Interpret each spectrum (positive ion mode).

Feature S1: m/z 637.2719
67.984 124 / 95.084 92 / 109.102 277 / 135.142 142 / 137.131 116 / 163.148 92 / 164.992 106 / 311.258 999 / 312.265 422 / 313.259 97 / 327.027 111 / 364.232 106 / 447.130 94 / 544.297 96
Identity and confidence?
By mass alone: 163.148 C12H19+, 109.102 C8H13+. RT = 5.8 min

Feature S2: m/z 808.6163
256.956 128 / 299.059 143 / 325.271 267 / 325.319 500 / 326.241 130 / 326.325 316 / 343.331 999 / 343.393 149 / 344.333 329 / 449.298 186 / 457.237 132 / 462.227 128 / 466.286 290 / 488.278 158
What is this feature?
Ion formula probably C45H88NNaO7P+. Another ion of the same compound would help confirm this. RT = 6.6 min

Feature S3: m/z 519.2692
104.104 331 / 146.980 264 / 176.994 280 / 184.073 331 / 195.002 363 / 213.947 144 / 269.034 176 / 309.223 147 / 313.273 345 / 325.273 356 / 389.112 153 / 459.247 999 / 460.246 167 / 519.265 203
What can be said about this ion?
Losses from the precursor: C2H4O2 to 459.247. RT = 6.7 min

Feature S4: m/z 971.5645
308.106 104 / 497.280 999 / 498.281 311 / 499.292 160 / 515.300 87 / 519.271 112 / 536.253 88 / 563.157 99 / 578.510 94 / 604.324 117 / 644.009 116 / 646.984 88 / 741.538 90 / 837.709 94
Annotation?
Ion formula probably C56H86NaO8P2+. Another ion of the same compound would help confirm this. RT = 8.3 min

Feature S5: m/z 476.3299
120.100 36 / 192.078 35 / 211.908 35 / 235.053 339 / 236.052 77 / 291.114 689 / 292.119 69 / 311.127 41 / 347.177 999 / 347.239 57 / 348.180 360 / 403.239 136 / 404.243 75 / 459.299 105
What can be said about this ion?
Tentatively bis(2,4-ditert-butylphenyl) hydrogen phosphite, CC(C)(C)c1ccc(OP(O)Oc2ccc(C(C)(C)C)cc2C(C)(C)C)c(C(C)(C)C)c1 (C28H43O3P, [M+NH4]+). RT = 9.9 min.
Ranked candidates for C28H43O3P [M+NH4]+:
- bis(2,4-ditert-butylphenyl) hydrogen phosphite, CC(C)(C)c1ccc(OP(O)Oc2ccc(C(C)(C)C)cc2C(C)(C)C)c(C(C)(C)C)c1 0.56
- something else 0.44
Annotated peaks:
- m/z 291.114 C16H20O3P+ (loss of C12H27N)
- m/z 347.177 C20H28O3P+ (loss of C8H19N)
- m/z 403.239 C24H36O3P+ (loss of C4H11N)
- m/z 459.299 C28H44O3P+ (loss of NH3)

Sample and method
Species named by the depositors: Homo sapiens
MS platform: maXis
Preparation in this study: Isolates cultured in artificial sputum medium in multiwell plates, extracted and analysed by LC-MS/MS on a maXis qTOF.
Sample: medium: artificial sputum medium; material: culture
Project: CF Strains ASM Media
Keywords: Cystic Fibrosis, isolates, pathogen
